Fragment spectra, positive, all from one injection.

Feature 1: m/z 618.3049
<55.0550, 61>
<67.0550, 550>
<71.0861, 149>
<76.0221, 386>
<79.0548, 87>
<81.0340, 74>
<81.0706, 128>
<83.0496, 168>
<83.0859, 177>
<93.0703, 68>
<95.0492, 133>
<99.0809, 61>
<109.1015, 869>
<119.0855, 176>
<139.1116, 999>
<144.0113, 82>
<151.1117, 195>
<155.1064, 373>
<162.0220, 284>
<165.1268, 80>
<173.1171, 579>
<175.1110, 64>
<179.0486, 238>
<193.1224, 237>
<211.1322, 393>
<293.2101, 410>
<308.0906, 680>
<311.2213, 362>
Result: Fragments with one fitting formula: 151.1117 C10H15O+, 139.1116 C9H15O+, 119.0855 C9H11+, 109.1015 C8H13+, 99.0809 C6H11O+, 95.0492 C6H7O+, 93.0703 C7H9+, 83.0859 C6H11+, 83.0496 C5H7O+, 81.0706 C6H9+, 81.0340 C5H5O+, 79.0548 C6H7+, 71.0861 C5H11+, 67.0550 C5H7+. Ranked ion formulas (unconfirmed): C36H44NO8+ (90% of fragment height); C28H48N3O10S+ (100% of fragment height). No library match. Energy setting: 27.5.

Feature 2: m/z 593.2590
<91.0546, 44> [C7H7+]
<119.0491, 145> [C8H7O+]
<147.0440, 197> [C9H7O2+]
<175.0388, 650> [C10H7O3+]
<207.0650, 999> [C11H11O4+]
<369.1174, 68> [C17H21O9+]
Result: Best ion formula, uncertain: C30H41O12+. Energy setting: 27.5.

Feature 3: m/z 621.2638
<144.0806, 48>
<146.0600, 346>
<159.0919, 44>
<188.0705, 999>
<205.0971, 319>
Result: Ranked ion formulas (unconfirmed): C30H41N2O12+ (100% of fragment height). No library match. Energy setting: 27.5.

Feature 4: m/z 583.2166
<65.0393, 98> [C5H5+]
<93.0341, 105> [C6H5O+]
<110.0363, 144> [C6H6O2+•]
<111.0442, 314> [C6H7O2+]
<121.0283, 248> [C7H5O2+]
<125.0598, 236> [C7H9O2+]
<137.0596, 73> [C8H9O2+]
<151.0388, 326> [C8H7O3+]
<153.0544, 999> [C8H9O3+]
<159.0802, 51> [C11H11O+]
<161.0599, 74> [C10H9O2+]
<167.0700, 92> [C9H11O3+]
<175.0752, 70> [C11H11O2+]
<236.0831, 52>
<247.0961, 110> [C14H15O4+]
<251.1056, 92>
<253.0852, 118> [C16H13O3+]
<269.1165, 128> [C17H17O3+]
<279.1013, 55> [C18H15O3+]
<297.1111, 156> [C18H17O4+]
<307.0952, 57>
<325.1068, 449> [C19H17O5+]
<339.1218, 302> [C20H19O5+]
<357.1323, 437> [C20H21O6+]
<369.1319, 60> [C21H21O6+]
<387.1419, 82>
Result: Best ion formula, uncertain: C31H35O11+. Energy setting: 27.5.

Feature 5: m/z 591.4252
<81.0705, 306> [C6H9+]
<95.0859, 69> [C7H11+]
<107.0495, 58> [C7H7O+]
<157.1012, 51> [C12H13+]
<411.3616, 999> [C29H47O+ (loss of C6H12O6)]
<429.3711, 61>
Result: Tentatively CCC(CCC(C)C1CCC2C3C(=O)C=C4CC(OC5OC(CO)C(O)C(O)C5O)CCC4(C)C3CCC12C)C(C)C or a related isomer (C35H58O7, [M+H]+). Likely class: Steroids and steroid derivatives. Energy setting: 27.5.
Chance of each structure for C35H58O7 [M+H]+: CCC(CCC(C)C1CCC2C3C(=O)C=C4CC(OC5OC(CO)C(O)C(O)C5O)CCC4(C)C3CCC12C)C(C)C 67% | none of these 33%

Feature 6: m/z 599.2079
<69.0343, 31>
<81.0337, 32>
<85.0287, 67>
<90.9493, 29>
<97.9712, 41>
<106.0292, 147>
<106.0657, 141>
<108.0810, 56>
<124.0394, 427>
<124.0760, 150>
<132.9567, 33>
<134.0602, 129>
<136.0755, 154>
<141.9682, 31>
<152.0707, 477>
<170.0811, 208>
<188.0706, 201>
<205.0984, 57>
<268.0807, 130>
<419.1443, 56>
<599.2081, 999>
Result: Mass differences fit C6H12O6 to 419.1443. Fragments with one fitting formula: 170.0811 C8H12NO3+, 152.0707 C8H10NO2+, 136.0755 C8H10NO+, 124.0760 C7H10NO+, 124.0394 C6H6NO2+, 108.0810 C7H10N+, 106.0657 C7H8N+, 85.0287 C4H5O2+, 81.0337 C5H5O+. No confident formula. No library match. Energy setting: 27.5.

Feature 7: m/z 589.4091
<55.0552, 89> [C4H7+]
<57.0707, 50> [C4H9+]
<69.0706, 135> [C5H9+]
<81.0706, 327> [C6H9+]
<83.0862, 340> [C6H11+]
<97.1016, 46> [C7H13+]
<107.0495, 72> [C7H7O+]
<409.3464, 999> [C29H45O+ (loss of C6H12O6)]
<427.3562, 48> [C29H47O2+ (loss of C6H10O5)]
Result: Tentatively CCC(C=CC(C)C1CCC2C3C(=O)C=C4CC(OC5OC(CO)C(O)C(O)C5O)CCC4(C)C3CCC12C)C(C)C or a related isomer (C35H56O7, [M+H]+). Likely class: Steroids and steroid derivatives. Energy setting: 27.5.
Chance of each structure for C35H56O7 [M+H]+: CCC(C=CC(C)C1CCC2C3C(=O)C=C4CC(OC5OC(CO)C(O)C(O)C5O)CCC4(C)C3CCC12C)C(C)C 40% | COC12CC=C3C(=CCC4(C)C3CCC4C(C)C=CC(C)C(C)C)C1(C)CCC(OC1OC(CO)C(O)C(O)C1O)C2 5% | none of these 55%

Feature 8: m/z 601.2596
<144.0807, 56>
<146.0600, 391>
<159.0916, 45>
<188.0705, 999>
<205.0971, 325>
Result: Fragments with one fitting formula: 144.0807 C10H10N+. Ranked ion formulas (unconfirmed): C27H41N2O13+ (100% of fragment height). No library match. Energy setting: 27.5.

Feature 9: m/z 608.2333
<69.0342, 87> [C4H5O+]
<85.0288, 49> [C4H5O2+]
<89.0602, 190> [C4H9O2+]
<109.0288, 125> [C6H5O2+]
<127.0393, 155> [C6H7O3+]
<162.0547, 999> [C9H8NO2+]
<164.0341, 182> [C8H6NO3+]
<177.0549, 97> [C10H9O3+]
<188.0339, 949> [C10H6NO3+]
<206.0444, 95> [C10H8NO4+]
<224.0551, 96> [C10H10NO5+]
<241.1433, 375> [C13H21O4+]
<332.0759, 121> [C16H14NO7+]
<350.0879, 172> [C16H16NO8+]
<368.0973, 108> [C16H18NO9+]
Result: Best ion formula, uncertain: C29H38NO13+. Energy setting: 27.5.
Chance of each structure for C29H34O13 [M+NH4]+: Matteuorienate B, Cc1c(O)c2c(c(C)c1OC1OC(COC(=O)CC(C)(O)CC(=O)O)C(O)C(O)C1O)OC(c1ccccc1)CC2=O 14% | none of these 86%

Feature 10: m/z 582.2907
<81.0706, 175> [C6H9+]
<85.0290, 122> [C4H5O2+]
<95.0861, 160> [C7H11+]
<105.0699, 235> [C8H9+]
<109.1016, 122> [C8H13+]
<119.0859, 40> [C9H11+]
<123.1171, 131> [C9H15+]
<131.0851, 99> [C10H11+]
<133.1013, 198> [C10H13+]
<145.1016, 61> [C11H13+]
<147.1166, 106> [C11H15+]
<149.0598, 47> [C9H9O2+]
<157.1011, 46> [C12H13+]
<159.1167, 63> [C12H15+]
<161.1328, 47> [C12H17+]
<171.1174, 40> [C13H15+]
<173.1320, 41> [C13H17+]
<197.1322, 42> [C15H17+]
<199.1479, 68> [C15H19+]
<243.1378, 66> [C16H19O2+]
<243.2100, 266> [C18H27+]
<253.1948, 265> [C19H25+]
<255.2104, 341> [C19H27+]
<271.2055, 174> [C19H27O+]
<299.1998, 385> [C20H27O2+]
<317.2113, 999> [C20H29O3+]
Result: Best ion formula, uncertain: C29H44NO11+. Energy setting: 27.5.

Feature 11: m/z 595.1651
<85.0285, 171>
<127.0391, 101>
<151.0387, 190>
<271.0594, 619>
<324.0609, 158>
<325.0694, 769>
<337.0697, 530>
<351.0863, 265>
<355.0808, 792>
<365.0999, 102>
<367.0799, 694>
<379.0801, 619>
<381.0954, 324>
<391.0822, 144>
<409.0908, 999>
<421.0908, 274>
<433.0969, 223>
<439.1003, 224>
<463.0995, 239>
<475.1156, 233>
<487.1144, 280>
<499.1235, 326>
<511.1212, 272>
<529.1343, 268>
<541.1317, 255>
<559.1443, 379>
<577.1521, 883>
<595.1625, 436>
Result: Composition C27H31O15+; not identified further. Energy setting: 27.5.

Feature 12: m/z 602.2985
<85.0288, 135> [C4H5O2+]
<95.0858, 108> [C7H11+]
<105.0703, 107> [C8H9+]
<107.0857, 93> [C8H11+]
<119.0852, 173> [C9H11+]
<121.1012, 166> [C9H13+]
<123.1166, 326> [C9H15+]
<133.1008, 259> [C10H13+]
<135.0803, 167> [C9H11O+]
<135.1166, 79> [C10H15+]
<145.1008, 75> [C11H13+]
<147.0802, 419> [C10H11O+]
<147.1165, 86> [C11H15+]
<149.1323, 97> [C11H17+]
<173.0956, 101> [C12H13O+]
<173.1322, 81> [C13H17+]
<175.1477, 285> [C13H19+]
<187.1110, 77> [C13H15O+]
<189.1271, 84> [C13H17O+]
<255.2104, 91> [C19H27+]
<265.1944, 197> [C20H25+]
<283.2048, 999> [C20H27O+]
<301.2154, 858> [C20H29O2+]
<319.2261, 345> [C20H31O3+]
<422.2334, 150> [C26H32NO4+ (loss of C3H16O6S)]
<440.2461, 285> [C23H38NO5S+ (loss of C6H10O5)]
<481.2751, 111>
<602.2962, 213> [precursor]
Result: Best ion formula, uncertain: C29H48NO10S+. Energy setting: 27.5.

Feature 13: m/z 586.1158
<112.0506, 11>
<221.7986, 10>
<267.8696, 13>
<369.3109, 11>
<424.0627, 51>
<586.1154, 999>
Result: Mass differences fit C6H10O5 to 424.0627. Fragments with one fitting formula: 112.0506 C4H6N3O+. No confident formula. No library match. Energy setting: 27.5.

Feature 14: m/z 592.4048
<54.0820, 70>
<55.0550, 89> [C4H7+]
<59.0433, 70>
<67.0550, 339> [C5H7+]
<69.0707, 533> [C5H9+]
<81.0706, 600> [C6H9+]
<83.0860, 418> [C6H11+]
<83.8995, 77>
<95.0860, 902> [C7H11+]
<97.0658, 91> [C6H9O+]
<97.1015, 122> [C7H13+]
<100.8528, 85>
<107.0857, 180> [C8H11+]
<109.1015, 800> [C8H13+]
<119.0864, 76> [C9H11+]
<133.1006, 123> [C10H13+]
<135.1165, 587> [C10H15+]
<149.1330, 81> [C11H17+]
<153.1270, 654> [C10H17O+]
<161.1326, 86> [C12H17+]
<163.1482, 124> [C12H19+]
<165.1636, 999> [C12H21+]
<171.1378, 368> [C10H19O2+]
<183.1747, 154> [C12H23O+]
<189.1645, 561> [C14H21+]
<207.1740, 177> [C14H23O+]
<225.1849, 900> [C14H25O2+]
<389.8331, 84>
Result: C30H58NO10+; most likely C30H54O10 as [M+NH4]+. No structure assigned. Energy setting: 27.5.

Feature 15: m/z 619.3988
<81.0705, 33> [C6H9+]
<83.0496, 25> [C5H7O+]
<93.0701, 31> [C7H9+]
<95.0859, 25> [C7H11+]
<105.0703, 28> [C8H9+]
<107.0855, 73> [C8H11+]
<121.1013, 101> [C9H13+]
<133.1012, 88> [C10H13+]
<135.0810, 31> [C9H11O+]
<135.1169, 34> [C10H15+]
<145.1011, 28> [C11H13+]
<147.1163, 31> [C11H15+]
<149.1322, 69> [C11H17+]
<159.1167, 27> [C12H15+]
<163.1124, 41> [C11H15O+]
<173.0956, 24> [C12H13O+]
<175.1115, 34> [C12H15O+]
<189.1267, 29> [C13H17O+]
<241.1586, 35> [C17H21O+]
<255.1725, 25>
<307.2065, 93> [C22H27O+]
<325.2159, 124> [C22H29O2+]
<410.2450, 126> [C26H34O4+•]
<411.2531, 32> [C26H35O4+]
<565.3602, 62>
<583.3757, 86>
<601.3860, 194>
<619.3976, 999> [precursor]
Result: Best ion formula, uncertain: C39H55O6+. Energy setting: 27.5.

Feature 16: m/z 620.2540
<72.0449, 207> [C3H6NO+]
<73.0289, 89> [C3H5O2+]
<81.0340, 156> [C5H5O+]
<85.0288, 79> [C4H5O2+]
<85.0649, 80> [C5H9O+]
<90.0554, 437> [C3H8NO2+]
<97.0287, 97> [C5H5O2+]
<98.0238, 97> [C4H4NO2+]
<100.0395, 76> [C4H6NO2+]
<109.0286, 747> [C6H5O2+]
<116.0341, 410> [C4H6NO3+]
<124.0756, 233> [C7H10NO+]
<127.0392, 203> [C6H7O3+]
<132.0654, 166> [C5H10NO3+]
<142.0859, 271> [C7H12NO2+]
<160.0969, 83> [C7H14NO3+]
<166.0859, 79> [C9H12NO2+]
<172.0961, 82> [C8H14NO3+]
<174.1122, 154> [C8H16NO3+]
<177.0545, 183> [C10H9O3+]
<184.0960, 578> [C9H14NO3+]
<202.1070, 999> [C9H16NO4+]
<220.1180, 66> [C9H18NO5+]
<310.1257, 78>
<328.1387, 926> [C15H22NO7+]
<346.1508, 88> [C15H24NO8+]
<364.1592, 524> [C15H26NO9+]
<458.2016, 92> [C21H32NO10+ (loss of C6H10O5)]
Result: Best ion formula, uncertain: C27H42NO15+. Energy setting: 27.5.

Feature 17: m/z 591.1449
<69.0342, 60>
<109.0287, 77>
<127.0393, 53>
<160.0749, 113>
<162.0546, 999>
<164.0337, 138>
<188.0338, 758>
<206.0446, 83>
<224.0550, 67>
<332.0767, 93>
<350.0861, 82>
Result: Fragments with one fitting formula: 127.0393 C6H7O3+, 109.0287 C6H5O2+, 69.0342 C4H5O+. Ranked ion formulas (unconfirmed): C26H27N2O14+ (92% of fragment height). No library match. Energy setting: 27.5.

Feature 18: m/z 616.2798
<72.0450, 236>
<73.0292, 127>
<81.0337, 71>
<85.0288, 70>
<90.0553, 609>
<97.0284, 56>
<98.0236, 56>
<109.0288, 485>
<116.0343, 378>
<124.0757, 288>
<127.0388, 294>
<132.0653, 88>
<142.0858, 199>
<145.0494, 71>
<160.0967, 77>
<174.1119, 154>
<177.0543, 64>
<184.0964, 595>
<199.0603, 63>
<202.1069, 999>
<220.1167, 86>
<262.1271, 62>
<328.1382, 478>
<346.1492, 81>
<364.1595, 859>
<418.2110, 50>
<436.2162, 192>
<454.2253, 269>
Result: Mass differences fit C6H12O6 to 436.2162. Fragments with one fitting formula: 160.0967 C7H14NO3+, 132.0653 C5H10NO3+, 127.0388 C6H7O3+, 124.0757 C7H10NO+, 116.0343 C4H6NO3+, 109.0288 C6H5O2+, 98.0236 C4H4NO2+, 97.0284 C5H5O2+, 90.0553 C3H8NO2+, 85.0288 C4H5O2+, 81.0337 C5H5O+, 72.0450 C3H6NO+. No confident formula. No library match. Energy setting: 27.5.

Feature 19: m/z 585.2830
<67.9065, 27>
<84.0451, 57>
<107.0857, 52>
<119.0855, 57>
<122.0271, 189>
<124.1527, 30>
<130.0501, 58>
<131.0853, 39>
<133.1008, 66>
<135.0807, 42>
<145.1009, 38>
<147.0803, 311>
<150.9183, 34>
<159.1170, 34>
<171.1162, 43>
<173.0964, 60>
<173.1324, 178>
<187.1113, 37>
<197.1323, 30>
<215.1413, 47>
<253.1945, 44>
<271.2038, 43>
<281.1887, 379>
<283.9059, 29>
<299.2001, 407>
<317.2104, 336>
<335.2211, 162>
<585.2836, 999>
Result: Fragments with one fitting formula: 173.1324 C13H17+, 171.1162 C13H15+, 159.1170 C12H15+, 145.1009 C11H13+, 135.0807 C9H11O+, 133.1008 C10H13+, 131.0853 C10H11+, 130.0501 C5H8NO3+, 119.0855 C9H11+, 107.0857 C8H11+, 84.0451 C4H6NO+. No confident formula. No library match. Energy setting: 27.5.

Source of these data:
Study organism: Oryza sativa
Acquired on: Q Exactive
Project: Reference metabolome of Oryza sativa, several tissues, redundant spectra removed
